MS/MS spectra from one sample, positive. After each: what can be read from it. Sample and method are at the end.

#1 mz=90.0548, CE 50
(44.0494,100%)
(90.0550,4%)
Ion formula C3H8NO2+; adduct and structure open. Class: Carboxylic acids and derivatives. May be an in-source fragment. tR 582 s.
Peaks: 90.0550 precursor; 44.0494 C2H6N+ (CH2O2 lost)

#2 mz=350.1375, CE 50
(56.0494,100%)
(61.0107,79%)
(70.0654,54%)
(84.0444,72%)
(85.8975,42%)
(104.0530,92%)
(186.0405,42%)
[M+H]+ of C13H23N3O6S; a weak lead is Met-Glu-Ala, CSCCC(N)C(=O)NC(CCC(=O)O)C(=O)NC(C)C(=O)O or something close to it. tR 582 s.
Structure candidates for C13H23N3O6S [M+H]+, most likely first: Met-Glu-Ala, CSCCC(N)C(=O)NC(CCC(=O)O)C(=O)NC(C)C(=O)O 0.30; Met-Ala-Glu, CSCCC(N)C(=O)NC(C)C(=O)NC(CCC(=O)O)C(=O)O 0.05; none of these 0.65
Peaks: 186.0405 C7H8NO5+ (C6H16N2OS lost); 104.0530 C4H10NS+; 84.0444 C4H6NO+; 70.0654 C4H8N+; 61.0107 C2H5S+; 56.0494 C3H6N+

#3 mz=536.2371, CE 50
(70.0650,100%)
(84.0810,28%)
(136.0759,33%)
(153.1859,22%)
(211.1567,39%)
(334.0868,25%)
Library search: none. Candidate ion formulas, none certain: C30H35FN3O3S+ 0.55. If right, neutral C30H34FN3O3S, [M+H]+. Under C30H35FN3O3S+: assigned ions: 334.0868 C20H13FNO3+, 84.0810 C5H10N+, 70.0650 C4H8N+. tR 583 s.

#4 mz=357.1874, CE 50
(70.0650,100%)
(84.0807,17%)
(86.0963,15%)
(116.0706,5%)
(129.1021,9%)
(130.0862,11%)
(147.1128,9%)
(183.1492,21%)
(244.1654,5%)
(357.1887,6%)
Ion formula probably C14H25N6O5+. The spectrum may be mixed. tR 585 s.
Structure candidates for C14H24N6O5 [M+H]+, most likely first: PyroGlu-Ala-Arg, CC(NC(=O)C1CCC(=O)N1)C(=O)NC(CCCN=C(N)N)C(=O)O 0.25; none of these 0.75
Peaks: 357.1887 precursor; 244.1654 C11H22N3O3+ (C3H3N3O2 lost); 183.1492 C10H19N2O+ (C4H6N4O4 lost); 147.1128 C6H15N2O2+; 130.0862 C6H12NO2+; 129.1021 C6H13N2O+; 116.0706 C5H10NO2+; 86.0963 C5H12N+; 84.0807 C5H10N+; 70.0650 C4H8N+

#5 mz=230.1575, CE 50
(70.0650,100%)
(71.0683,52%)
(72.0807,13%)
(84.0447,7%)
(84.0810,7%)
Ion formula C11H21N2O3+; adduct and structure open. What was isolated is the M+1 isotope of that ion. tR 583 s.

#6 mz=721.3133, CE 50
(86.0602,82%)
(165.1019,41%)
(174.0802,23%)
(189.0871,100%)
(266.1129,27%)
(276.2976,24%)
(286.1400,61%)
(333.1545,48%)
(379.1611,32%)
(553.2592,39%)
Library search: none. Candidate ion formulas, none certain: C30H49N4O16+ 0.38. Fragments with one fitting formula: 165.1019 C9H13N2O+, 86.0602 C4H8NO+. tR 582 s.

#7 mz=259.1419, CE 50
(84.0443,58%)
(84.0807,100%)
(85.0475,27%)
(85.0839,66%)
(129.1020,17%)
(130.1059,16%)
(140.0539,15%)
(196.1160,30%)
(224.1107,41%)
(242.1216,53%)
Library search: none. No formula scored well. Fragments with one fitting formula: 129.1020 C6H13N2O+, 84.0807 C5H10N+, 84.0443 C4H6NO+. Possible markers: 84.0807 (lysine or pipecolate immonium), 84.0443 (glutamate or glutamine fragment). The spectrum may be mixed. tR 584 s.

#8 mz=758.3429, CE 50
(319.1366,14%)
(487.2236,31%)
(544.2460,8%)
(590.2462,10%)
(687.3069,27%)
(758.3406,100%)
C32H49N9NaO11+; most likely C32H49N9O11 as [M+Na]+. No structure assigned. A better scan would help confirm this. tR 584 s.
Peaks: 758.3406 precursor; 687.3069 C29H44N8NaO10+ (C3H5NO lost)

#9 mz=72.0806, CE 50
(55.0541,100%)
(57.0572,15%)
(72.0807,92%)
Ion formula C4H10N+; adduct and structure open. May be an in-source fragment. tR 584 s.
Peaks: 72.0807 precursor; 55.0541 C4H7+ (NH3 lost)

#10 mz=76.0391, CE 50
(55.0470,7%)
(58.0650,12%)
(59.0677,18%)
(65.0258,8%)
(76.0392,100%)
Ion formula probably C2H6NO2+. tR 583 s.

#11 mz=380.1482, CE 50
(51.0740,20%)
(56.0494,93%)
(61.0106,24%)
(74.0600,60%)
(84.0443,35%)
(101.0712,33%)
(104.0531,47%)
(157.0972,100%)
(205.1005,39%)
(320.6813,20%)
[M+H]+ of C14H25N3O7S; a weak lead is Thr-Met-Glu, CSCCC(NC(=O)C(N)C(C)O)C(=O)NC(CCC(=O)O)C(=O)O or something close to it. tR 581 s.
Structure candidates for C14H25N3O7S [M+H]+, most likely first: Thr-Met-Glu, CSCCC(NC(=O)C(N)C(C)O)C(=O)NC(CCC(=O)O)C(=O)O 0.61; none of these 0.39
Peaks: 205.1005 C8H17N2O2S+ (C6H9NO5 lost); 157.0972 C7H13N2O2+; 104.0531 C4H10NS+; 101.0712 C4H9N2O+; 84.0443 C4H6NO+; 74.0600 C3H8NO+; 61.0106 C2H5S+; 56.0494 C3H6N+

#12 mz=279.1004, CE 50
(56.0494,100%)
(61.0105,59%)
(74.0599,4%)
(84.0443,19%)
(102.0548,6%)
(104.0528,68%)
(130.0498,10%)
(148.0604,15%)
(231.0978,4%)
[M+H]+ of C10H18N2O5S; a weak lead is Met-Glu, CSCCC(N)C(=O)NC(CCC(=O)O)C(=O)O or something close to it. Class: Carboxylic acids and derivatives. tR 580 s.
Structure candidates for C10H18N2O5S [M+H]+, most likely first: Met-Glu, CSCCC(N)C(=O)NC(CCC(=O)O)C(=O)O 0.61; none of these 0.39
Peaks: 148.0604 C5H10NO4+ (C5H9NOS lost); 130.0498 C5H8NO3+ (C5H11NO2S lost); 104.0528 C4H10NS+ (C6H9NO5 lost); 102.0548 C4H8NO2+ (C6H11NO3S lost); 84.0443 C4H6NO+ (C6H13NO4S lost); 74.0599 C3H8NO+; 61.0105 C2H5S+; 56.0494 C3H6N+

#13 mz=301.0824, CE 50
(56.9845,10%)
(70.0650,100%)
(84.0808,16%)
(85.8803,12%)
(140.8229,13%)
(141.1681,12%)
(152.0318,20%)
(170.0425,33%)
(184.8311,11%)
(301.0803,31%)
C10H18N2NaO5S+; most likely C10H18N2O5S as [M+Na]+. No structure assigned. Class: Carboxylic acids and derivatives. A better scan would help confirm this. tR 580 s.
Structure candidates for C10H18N2O5S [M+Na]+, most likely first: Met-Glu, CSCCC(N)C(=O)NC(CCC(=O)O)C(=O)O 0.11; none of these 0.89
Peaks: 301.0803 precursor; 170.0425 C5H9NNaO4+ (C5H9NOS lost); 152.0318 C5H7NNaO3+ (C5H11NO2S lost); 84.0808 C5H10N+; 70.0650 C4H8N+

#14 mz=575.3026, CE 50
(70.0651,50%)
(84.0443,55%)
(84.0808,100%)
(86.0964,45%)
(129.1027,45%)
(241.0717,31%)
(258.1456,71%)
Ion formula probably C24H43N6O10+. tR 584 s.
Peaks: 241.0717 C12H9N4O2+; 129.1027 C6H13N2O+; 86.0964 C5H12N+; 84.0808 C5H10N+; 84.0443 C4H6NO+; 70.0651 C4H8N+

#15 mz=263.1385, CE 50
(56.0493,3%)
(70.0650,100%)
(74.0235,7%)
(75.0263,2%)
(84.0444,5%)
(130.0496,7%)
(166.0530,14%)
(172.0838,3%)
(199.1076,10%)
Ion formula probably C14H19N2O3+. May be an in-source fragment. The spectrum may be mixed. tR 581 s.
Peaks: 199.1076 C9H15N2O3+ (C5H4 lost); 166.0530 C11H6N2+•; 130.0496 C5H8NO3+ (C9H11N lost); 84.0444 C4H6NO+ (C10H13NO2 lost); 74.0235 C2H4NO2+ (C12H15NO lost); 70.0650 C4H8N+ (C10H11NO3 lost)

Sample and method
Sample origin: Escherichia coli
Mass spectrometer: Thermo Orbitrap Exploris 240
Sample: time: 4 h; treatment: untreated growth control; strain: clinical isolate; material: culture supernatant
Title: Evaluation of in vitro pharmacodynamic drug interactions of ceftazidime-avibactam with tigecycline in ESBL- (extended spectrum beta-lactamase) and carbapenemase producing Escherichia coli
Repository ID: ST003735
